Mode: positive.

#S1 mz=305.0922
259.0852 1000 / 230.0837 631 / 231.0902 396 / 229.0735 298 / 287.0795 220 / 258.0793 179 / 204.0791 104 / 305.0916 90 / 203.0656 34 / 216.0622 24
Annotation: Likely formula C18H12N2O3 ([M+H]+, ion C18H13N2O3+). Elutes at 13.8 min.

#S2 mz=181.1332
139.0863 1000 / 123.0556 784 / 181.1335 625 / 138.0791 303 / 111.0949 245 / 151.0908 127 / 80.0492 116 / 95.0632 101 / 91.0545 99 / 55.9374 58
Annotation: Likely formula C10H16N2O ([M+H]+, ion C10H17N2O+). Elutes at 13.7 min.
Annotated peaks: m/z 181.1335 C10H17N2O+ precursor | m/z 139.0863 C7H11N2O+ | m/z 138.0791 C7H10N2O+• | m/z 123.0556 C6H7N2O+ | m/z 91.0545 C7H7+ | m/z 80.0492 C5H6N+
Candidates for C10H16N2O [M+H]+, with the chance of each: 5-Isobutyl-3-methoxy-2-methylpyrazine, COc1nc(CC(C)C)cnc1C 0.12 | other 0.88

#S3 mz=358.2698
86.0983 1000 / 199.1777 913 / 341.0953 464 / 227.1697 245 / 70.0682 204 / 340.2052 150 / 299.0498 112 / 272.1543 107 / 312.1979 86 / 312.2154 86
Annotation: Ion formula C18H36N3O4+; adduct and structure open. This scan alone may not settle the call. Much of the strong signal is not assigned to this ion. Elutes at 13.8 min.

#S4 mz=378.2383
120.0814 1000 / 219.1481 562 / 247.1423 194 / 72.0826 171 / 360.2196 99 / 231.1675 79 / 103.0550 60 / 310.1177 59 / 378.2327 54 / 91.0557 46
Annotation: Fragments with one fitting formula: 120.0814 C8H10N+, 103.0550 C8H7+. Possible markers: 120.0814 (phenylalanine immonium). Ranked ion formulas (unconfirmed): C18H37NO5P+ (score 0.11, explains 58%). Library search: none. Elutes at 13.8 min.

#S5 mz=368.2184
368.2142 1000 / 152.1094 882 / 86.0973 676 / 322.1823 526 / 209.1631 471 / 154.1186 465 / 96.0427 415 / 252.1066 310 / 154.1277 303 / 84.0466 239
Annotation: Fragments with one fitting formula: 86.0973 C5H12N+. Possible markers: 86.0973 (leucine or isoleucine immonium). Formula: undetermined. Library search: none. Elutes at 13.8 min.

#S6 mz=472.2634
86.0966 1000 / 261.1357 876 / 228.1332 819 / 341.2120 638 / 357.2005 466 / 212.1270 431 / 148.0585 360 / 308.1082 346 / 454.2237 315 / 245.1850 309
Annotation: Fragments with one fitting formula: 86.0966 C5H12N+. Possible markers: 86.0966 (leucine or isoleucine immonium). Formula: undetermined. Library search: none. Elutes at 13.8 min.

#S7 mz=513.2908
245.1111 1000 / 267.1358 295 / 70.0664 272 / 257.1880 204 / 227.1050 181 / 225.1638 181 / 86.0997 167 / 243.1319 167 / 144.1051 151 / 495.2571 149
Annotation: Fragments with one fitting formula: 70.0664 C4H8N+. Possible markers: 70.0664 (proline immonium). Formula: undetermined. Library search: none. Elutes at 13.8 min.

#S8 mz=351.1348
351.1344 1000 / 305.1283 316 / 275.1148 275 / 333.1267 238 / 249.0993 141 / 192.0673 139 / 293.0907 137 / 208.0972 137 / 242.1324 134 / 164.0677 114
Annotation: Precursor loses H2O to 333.1267. Ranked ion formulas (unconfirmed): C15H24N2NaO4S+ (score 0.08, explains 95%). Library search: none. Elutes at 13.7 min.

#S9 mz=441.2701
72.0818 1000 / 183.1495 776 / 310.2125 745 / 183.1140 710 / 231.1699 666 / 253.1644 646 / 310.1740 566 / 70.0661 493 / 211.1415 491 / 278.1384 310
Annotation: Ion formula probably C21H37N4O6+. Elutes at 13.8 min.
Annotated peaks: m/z 310.2125 C16H28N3O3+ | m/z 278.1384 C15H20NO4+ | m/z 253.1644 C11H25O6+ | m/z 231.1699 C11H23N2O3+ | m/z 211.1415 C6H19N4O4+ | m/z 183.1495 C10H19N2O+ | m/z 183.1140 C9H15N2O2+ | m/z 72.0818 C4H10N+ | m/z 70.0661 C4H8N+

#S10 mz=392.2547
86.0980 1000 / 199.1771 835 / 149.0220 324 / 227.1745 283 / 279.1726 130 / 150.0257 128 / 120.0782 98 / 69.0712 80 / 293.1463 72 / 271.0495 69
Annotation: Ion formula C21H34N3O4+; adduct and structure open. This scan alone may not settle the call. Much of the strong signal is not assigned to this ion. Elutes at 13.7 min.

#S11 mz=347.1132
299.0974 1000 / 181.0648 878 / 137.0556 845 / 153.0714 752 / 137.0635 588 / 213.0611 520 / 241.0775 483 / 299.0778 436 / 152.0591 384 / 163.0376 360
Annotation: Fragments with one fitting formula: 153.0714 C12H9+. Formula: undetermined. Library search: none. Elutes at 13.8 min.

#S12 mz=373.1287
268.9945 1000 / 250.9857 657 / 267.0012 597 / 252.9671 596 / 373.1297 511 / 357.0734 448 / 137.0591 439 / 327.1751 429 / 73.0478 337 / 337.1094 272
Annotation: Precursor loses 2 H2O to 337.1094. Formula: undetermined. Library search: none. Elutes at 13.8 min.

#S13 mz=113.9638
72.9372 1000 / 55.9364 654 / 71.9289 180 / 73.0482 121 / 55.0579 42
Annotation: Reads as inorganic or metal-containing ion. Elutes at 13.7 min.

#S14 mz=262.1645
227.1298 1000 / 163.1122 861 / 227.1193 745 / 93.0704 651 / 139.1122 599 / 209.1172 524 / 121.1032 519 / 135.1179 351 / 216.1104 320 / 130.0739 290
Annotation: Ion formula probably C12H24NO5+. This scan alone may not settle the call. Elutes at 13.8 min.
Annotated peaks: m/z 227.1298 C12H19O4+ | m/z 209.1172 C12H17O3+ | m/z 163.1122 C11H15O+ | m/z 139.1122 C9H15O+ | m/z 135.1179 C10H15+ | m/z 93.0704 C7H9+

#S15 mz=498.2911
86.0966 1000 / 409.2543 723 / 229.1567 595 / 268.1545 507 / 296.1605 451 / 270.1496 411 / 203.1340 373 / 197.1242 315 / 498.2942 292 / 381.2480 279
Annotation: Fragments with one fitting formula: 86.0966 C5H12N+. Possible markers: 86.0966 (leucine or isoleucine immonium). Formula: undetermined. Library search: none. Elutes at 13.7 min.

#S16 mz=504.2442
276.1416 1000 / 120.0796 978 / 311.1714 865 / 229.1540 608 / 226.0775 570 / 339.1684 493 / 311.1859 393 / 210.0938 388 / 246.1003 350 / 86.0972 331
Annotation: Likely formula C24H33N5O7 ([M+H]+, ion C24H34N5O7+). This scan alone may not settle the call. Elutes at 13.8 min.
Annotated peaks: m/z 339.1684 C15H23N4O5+ | m/z 311.1714 C14H23N4O4+ | m/z 86.0972 C5H12N+

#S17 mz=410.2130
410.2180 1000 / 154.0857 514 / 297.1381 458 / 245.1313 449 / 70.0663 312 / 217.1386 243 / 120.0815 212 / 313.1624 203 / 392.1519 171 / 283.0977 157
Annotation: Fragments with one fitting formula: 120.0815 C8H10N+, 70.0663 C4H8N+. Possible markers: 120.0815 (phenylalanine immonium), 70.0663 (proline immonium). Formula: undetermined. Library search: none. Elutes at 13.8 min.

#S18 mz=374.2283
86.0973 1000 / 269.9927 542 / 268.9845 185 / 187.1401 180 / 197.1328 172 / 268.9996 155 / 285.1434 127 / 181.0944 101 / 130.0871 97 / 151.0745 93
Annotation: Ion formula probably C17H32N3O6+. Another ion of the same compound would help confirm this. Elutes at 13.7 min.
Annotated peaks: m/z 285.1434 C13H21N2O5+ | m/z 197.1328 C15H17+ | m/z 130.0871 C6H12NO2+ | m/z 86.0973 C5H12N+

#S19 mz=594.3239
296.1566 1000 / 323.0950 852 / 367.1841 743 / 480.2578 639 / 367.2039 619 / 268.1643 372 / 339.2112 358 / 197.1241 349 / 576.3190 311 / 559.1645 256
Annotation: Formula: undetermined. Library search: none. Elutes at 13.7 min.

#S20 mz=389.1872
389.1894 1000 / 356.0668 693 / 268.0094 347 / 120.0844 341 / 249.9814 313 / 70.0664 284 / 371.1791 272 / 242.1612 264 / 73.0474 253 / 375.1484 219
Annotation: Precursor loses H2O to 371.1791. Fragments with one fitting formula: 70.0664 C4H8N+. Possible markers: 70.0664 (proline immonium). Formula: undetermined. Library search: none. Elutes at 13.7 min.

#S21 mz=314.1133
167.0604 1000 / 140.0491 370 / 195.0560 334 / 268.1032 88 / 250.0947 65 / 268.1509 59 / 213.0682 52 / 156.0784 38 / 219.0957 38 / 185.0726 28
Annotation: [M+H]+ of C16H15N3O4; best candidate, uncertain: CC(O)C(NC(=O)c1cc2c(cn1)[nH]c1ccccc12)C(=O)O. Elutes at 13.7 min.
Annotated peaks: m/z 195.0560 C12H7N2O+ | m/z 167.0604 C11H7N2+ | m/z 140.0491 C10H6N+
Candidates for C16H15N3O4 [M+H]+, with the chance of each: CC(O)C(NC(=O)c1cc2c(cn1)[nH]c1ccccc12)C(=O)O 0.51 | other 0.49

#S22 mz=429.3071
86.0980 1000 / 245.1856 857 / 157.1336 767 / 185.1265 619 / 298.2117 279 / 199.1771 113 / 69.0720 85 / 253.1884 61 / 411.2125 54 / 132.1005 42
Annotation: Likely formula C21H40N4O5 ([M+H]+, ion C21H41N4O5+). Likely class: Polypeptides. Elutes at 13.8 min.
Annotated peaks: m/z 298.2117 C15H28N3O3+ | m/z 253.1884 C9H25N4O4+ | m/z 245.1856 C12H25N2O3+ | m/z 157.1336 C8H17N2O+

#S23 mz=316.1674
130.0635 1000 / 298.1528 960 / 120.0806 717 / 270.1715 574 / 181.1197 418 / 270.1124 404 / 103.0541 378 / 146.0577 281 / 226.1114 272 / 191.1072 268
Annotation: Fragments with one fitting formula: 120.0806 C8H10N+, 103.0541 C8H7+. Possible markers: 120.0806 (phenylalanine immonium). Formula: undetermined. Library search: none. Elutes at 13.8 min.

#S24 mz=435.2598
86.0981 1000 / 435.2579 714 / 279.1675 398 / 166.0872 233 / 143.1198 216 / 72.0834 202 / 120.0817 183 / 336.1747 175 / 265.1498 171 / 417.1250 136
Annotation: Ion formula C22H35N4O5+; adduct and structure open. This scan alone may not settle the call. Elutes at 13.8 min.

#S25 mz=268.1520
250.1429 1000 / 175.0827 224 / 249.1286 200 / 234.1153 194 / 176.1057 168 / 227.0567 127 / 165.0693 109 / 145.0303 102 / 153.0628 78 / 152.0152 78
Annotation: Precursor loses H2O to 250.1429. Ranked ion formulas (unconfirmed): C14H22NO4+ (score 0.62, explains 40%). The first would be C14H21NO4 as [M+H]+. Under C14H22NO4+: fragment formulas: 250.1429 C14H20NO3+, 165.0693 C13H9+. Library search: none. Elutes at 13.7 min.

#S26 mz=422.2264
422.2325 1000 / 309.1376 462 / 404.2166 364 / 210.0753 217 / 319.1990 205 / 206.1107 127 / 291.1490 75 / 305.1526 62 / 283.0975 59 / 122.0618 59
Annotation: Precursor loses H2O to 404.2166. Ranked ion formulas (unconfirmed): C21H32N3O6+ (score 0.21, explains 70%). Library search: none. Elutes at 13.8 min.

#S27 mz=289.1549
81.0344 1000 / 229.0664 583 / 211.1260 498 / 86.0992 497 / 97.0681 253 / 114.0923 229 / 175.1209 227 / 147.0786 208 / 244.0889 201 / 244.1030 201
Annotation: Fragments with one fitting formula: 114.0923 C6H12NO+, 81.0344 C5H5O+. Formula: undetermined. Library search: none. Elutes at 13.8 min.

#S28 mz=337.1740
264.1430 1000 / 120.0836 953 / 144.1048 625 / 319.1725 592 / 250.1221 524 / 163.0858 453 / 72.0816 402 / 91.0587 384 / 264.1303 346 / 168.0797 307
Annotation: Ion formula C17H25N2O5+; adduct and structure open. This scan alone may not settle the call. Elutes at 13.7 min.

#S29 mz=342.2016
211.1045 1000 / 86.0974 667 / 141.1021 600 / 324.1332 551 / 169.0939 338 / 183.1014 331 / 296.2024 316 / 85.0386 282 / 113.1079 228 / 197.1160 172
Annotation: Ion formula probably C16H28N3O5+. This spectrum alone may not be enough to confirm it. Elutes at 13.8 min.

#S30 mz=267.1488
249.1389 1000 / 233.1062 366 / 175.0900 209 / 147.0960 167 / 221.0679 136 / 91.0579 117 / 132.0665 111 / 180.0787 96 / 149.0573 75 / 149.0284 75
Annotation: Ion formula probably C17H19N2O+. Elutes at 13.7 min.

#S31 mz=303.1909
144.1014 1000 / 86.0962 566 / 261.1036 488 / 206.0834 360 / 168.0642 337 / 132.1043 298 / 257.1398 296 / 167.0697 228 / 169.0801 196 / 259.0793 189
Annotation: Ion formula probably C14H27N2O5+. Elutes at 13.7 min.

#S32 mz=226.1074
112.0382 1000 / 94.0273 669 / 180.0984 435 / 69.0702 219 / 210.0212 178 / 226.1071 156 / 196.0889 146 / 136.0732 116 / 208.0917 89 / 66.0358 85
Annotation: Ion formula probably C11H16NO4+. This scan alone may not settle the call. Elutes at 13.7 min.

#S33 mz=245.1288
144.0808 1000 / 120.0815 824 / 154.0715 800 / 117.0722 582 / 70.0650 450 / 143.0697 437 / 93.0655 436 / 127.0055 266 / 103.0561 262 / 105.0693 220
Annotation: Ion formula C14H17N2O2+; adduct and structure open. Elutes at 13.7 min.

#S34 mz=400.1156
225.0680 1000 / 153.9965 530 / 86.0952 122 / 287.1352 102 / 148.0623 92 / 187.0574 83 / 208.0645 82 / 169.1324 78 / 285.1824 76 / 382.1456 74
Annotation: Ion formula probably C16H22N3O7S+. Elutes at 13.8 min.
Annotated peaks: m/z 287.1352 C13H21NO6+• | m/z 225.0680 C13H9N2O2+ | m/z 208.0645 C7H14NO4S+ | m/z 153.9965 C6H4NO2S+
Candidates for C16H21N3O7S [M+H]+, with the chance of each: C=CS(=O)(=O)Nc1ccc(CC(N)C(=O)NC(CCC(=O)O)C(=O)O)cc1 (in silico) 0.11 | other 0.89

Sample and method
Source given for the study: vinegar
MS platform: Agilent 5977B,  TripleTOF5600
Run details: material: commercial vinegar
Title: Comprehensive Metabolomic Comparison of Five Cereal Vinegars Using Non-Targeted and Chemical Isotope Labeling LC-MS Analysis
Tags: GC-MS, LC-MS
